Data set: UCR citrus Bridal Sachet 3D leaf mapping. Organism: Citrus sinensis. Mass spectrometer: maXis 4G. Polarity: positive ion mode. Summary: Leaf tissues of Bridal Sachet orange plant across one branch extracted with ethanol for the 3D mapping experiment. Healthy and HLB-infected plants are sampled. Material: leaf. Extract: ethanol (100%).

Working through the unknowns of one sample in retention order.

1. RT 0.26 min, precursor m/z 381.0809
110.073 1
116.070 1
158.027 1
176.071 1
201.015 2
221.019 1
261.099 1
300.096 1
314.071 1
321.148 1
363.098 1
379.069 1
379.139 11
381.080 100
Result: Best ion formula, uncertain: C12H22KO11+. This ion alone may not settle the call.

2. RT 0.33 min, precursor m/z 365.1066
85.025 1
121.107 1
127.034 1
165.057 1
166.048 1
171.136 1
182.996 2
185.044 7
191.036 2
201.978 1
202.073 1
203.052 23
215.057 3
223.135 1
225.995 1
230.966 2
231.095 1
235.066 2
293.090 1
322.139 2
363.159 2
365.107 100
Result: Composition C12H22NaO11+; not identified further. A better scan would help confirm this.
Annotated peaks: 85.025: C2H6NaO2+; 185.044: C8H9O5+; 203.052: C6H12NaO6+; 365.107: C12H22NaO11+ (precursor)

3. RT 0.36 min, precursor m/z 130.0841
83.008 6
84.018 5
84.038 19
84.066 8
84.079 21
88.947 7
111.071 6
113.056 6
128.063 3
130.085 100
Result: Neutral losses: CH2O2 to 84.079. Fragments with one fitting formula: 84.079 C5H10N+. Commonly read as 84.079 (lysine or pipecolate immonium), though other structures fit.

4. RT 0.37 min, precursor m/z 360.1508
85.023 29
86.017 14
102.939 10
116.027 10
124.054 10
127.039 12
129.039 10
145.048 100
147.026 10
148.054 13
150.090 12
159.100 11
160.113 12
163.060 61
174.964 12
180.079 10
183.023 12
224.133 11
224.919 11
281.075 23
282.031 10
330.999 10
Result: Best ion formula, uncertain: C12H26NO11+.
Annotated peaks: 127.039: C6H7O3+; 145.048: C6H9O4+; 150.090: C9H12NO+; 159.100: C8H15O3+; 163.060: C6H11O5+

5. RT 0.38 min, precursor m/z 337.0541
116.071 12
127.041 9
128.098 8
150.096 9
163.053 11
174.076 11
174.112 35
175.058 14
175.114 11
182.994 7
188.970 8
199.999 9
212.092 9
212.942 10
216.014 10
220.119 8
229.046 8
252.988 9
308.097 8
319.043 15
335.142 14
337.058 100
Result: Neutral losses: H2O to 319.043. Fragments with one fitting formula: 116.071 C5H10NO2+. Tentative formulas, best first: C9H14N4O8P+, score 0.30.

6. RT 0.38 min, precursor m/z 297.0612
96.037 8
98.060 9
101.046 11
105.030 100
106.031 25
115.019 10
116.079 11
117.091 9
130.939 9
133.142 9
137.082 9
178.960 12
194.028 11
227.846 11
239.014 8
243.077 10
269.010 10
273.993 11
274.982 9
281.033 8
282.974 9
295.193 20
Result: Best ion formula, uncertain: C14H9N4O4+. This ion alone may not settle the call.

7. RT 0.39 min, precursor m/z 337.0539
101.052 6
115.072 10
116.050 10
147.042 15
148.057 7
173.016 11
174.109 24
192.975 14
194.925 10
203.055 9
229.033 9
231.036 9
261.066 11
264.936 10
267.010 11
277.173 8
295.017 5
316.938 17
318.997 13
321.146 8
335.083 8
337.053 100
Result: Composition C13H14NaO9+; not identified further. This ion alone may not settle the call.

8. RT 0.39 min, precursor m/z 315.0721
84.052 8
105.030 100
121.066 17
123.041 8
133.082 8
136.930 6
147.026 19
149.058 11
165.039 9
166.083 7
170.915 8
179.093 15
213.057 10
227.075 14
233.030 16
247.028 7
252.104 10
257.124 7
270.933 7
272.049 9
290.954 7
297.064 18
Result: Best ion formula, uncertain: C14H11N4O5+. A better scan would help confirm this.
Annotated peaks: 105.030: C2H5N2O3+; 165.039: C6H5N4O2+; 233.030: C9H5N4O4+ loss of C5H6O

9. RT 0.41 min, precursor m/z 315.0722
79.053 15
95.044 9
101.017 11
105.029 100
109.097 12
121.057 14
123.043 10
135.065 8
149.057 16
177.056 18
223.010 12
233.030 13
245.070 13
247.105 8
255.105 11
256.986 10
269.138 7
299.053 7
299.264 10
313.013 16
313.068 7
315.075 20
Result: Best ion formula, uncertain: C14H11N4O5+. A better scan would help confirm this.
Annotated peaks: 79.053: C6H7+; 105.029: C2H5N2O3+; 123.043: C7H7O2+; 233.030: C9H5N4O4+ loss of C5H6O

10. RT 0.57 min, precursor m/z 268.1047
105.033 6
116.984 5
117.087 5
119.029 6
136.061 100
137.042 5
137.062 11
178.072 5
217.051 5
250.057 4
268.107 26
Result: [M+H]+ of C10H13N5O4; a weak lead is Adenosine, Nc1ncnc2c1ncn2C1OC(CO)C(O)C1O or something close to it. A better scan would help confirm this.
Chance of each structure for C10H13N5O4 [M+H]+: Adenosine, Nc1ncnc2c1ncn2C1OC(CO)C(O)C1O: 0.38; none of these: 0.62
Annotated peaks: 105.033: C7H5O+; 178.072: C7H8N5O+ loss of C3H6O3

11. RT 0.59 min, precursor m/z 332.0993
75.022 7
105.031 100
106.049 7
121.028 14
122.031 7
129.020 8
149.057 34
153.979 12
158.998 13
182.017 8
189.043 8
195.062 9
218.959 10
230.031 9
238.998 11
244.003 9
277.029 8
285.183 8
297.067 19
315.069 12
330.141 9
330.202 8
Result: Composition C13H18NO9+; not identified further. A better scan would help confirm this. Much of the strong signal is not assigned to this ion.

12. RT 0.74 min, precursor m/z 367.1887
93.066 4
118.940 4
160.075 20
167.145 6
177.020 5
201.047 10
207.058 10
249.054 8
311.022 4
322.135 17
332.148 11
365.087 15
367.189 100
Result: Composition C18H27N2O6+; not identified further. A better scan would help confirm this.

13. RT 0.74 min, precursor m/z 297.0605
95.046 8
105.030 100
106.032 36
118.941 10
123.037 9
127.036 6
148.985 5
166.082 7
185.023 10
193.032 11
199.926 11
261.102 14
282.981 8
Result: Best ion formula, uncertain: C13H13O8+. A better scan would help confirm this. Much of the strong signal is not assigned to this ion.

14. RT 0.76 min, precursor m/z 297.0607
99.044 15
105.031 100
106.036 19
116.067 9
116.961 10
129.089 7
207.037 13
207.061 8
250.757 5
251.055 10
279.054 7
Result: Best ion formula, uncertain: C13H13O8+. A better scan would help confirm this. Much of the strong signal is not assigned to this ion.

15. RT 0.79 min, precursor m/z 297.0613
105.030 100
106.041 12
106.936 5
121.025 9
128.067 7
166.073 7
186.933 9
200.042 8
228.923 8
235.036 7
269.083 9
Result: Best ion formula, uncertain: C13H13O8+. A better scan would help confirm this. Much of the strong signal is not assigned to this ion.

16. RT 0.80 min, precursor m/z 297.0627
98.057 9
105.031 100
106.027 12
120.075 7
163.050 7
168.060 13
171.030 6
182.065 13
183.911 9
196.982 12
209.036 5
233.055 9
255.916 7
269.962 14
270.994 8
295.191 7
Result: Best ion formula, uncertain: C13H13O8+. A better scan would help confirm this. Much of the strong signal is not assigned to this ion.

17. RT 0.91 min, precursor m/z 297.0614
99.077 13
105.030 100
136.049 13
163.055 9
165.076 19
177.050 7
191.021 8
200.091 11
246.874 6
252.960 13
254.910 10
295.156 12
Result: Best ion formula, uncertain: C13H13O8+. A better scan would help confirm this. Much of the strong signal is not assigned to this ion.

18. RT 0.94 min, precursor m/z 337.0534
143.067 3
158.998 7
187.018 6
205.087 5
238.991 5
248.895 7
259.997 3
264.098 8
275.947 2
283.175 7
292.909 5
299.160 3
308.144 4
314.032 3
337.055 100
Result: Composition C13H14NaO9+; not identified further. This ion alone may not settle the call.

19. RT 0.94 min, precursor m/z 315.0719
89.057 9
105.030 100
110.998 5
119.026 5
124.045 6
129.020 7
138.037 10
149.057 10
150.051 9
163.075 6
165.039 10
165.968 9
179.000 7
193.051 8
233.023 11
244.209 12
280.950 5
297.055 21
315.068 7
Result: Best ion formula, uncertain: C13H15O9+. This ion alone may not settle the call. Much of the strong signal is not assigned to this ion.

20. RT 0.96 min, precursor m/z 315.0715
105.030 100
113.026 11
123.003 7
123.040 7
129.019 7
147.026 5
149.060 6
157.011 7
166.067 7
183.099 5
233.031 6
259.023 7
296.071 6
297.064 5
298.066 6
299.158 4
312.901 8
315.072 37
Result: Composition C13H15O9+; not identified further. This ion alone may not settle the call. Much of the strong signal is not assigned to this ion.

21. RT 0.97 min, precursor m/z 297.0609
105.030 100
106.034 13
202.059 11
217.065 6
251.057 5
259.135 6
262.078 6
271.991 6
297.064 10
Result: Best ion formula, uncertain: C13H13O8+. A better scan would help confirm this. Much of the strong signal is not assigned to this ion.

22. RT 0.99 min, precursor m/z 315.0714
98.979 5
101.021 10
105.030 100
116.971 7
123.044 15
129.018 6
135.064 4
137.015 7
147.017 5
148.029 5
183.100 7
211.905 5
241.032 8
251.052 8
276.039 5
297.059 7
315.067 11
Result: Best ion formula, uncertain: C13H15O9+. A better scan would help confirm this. Much of the strong signal is not assigned to this ion.
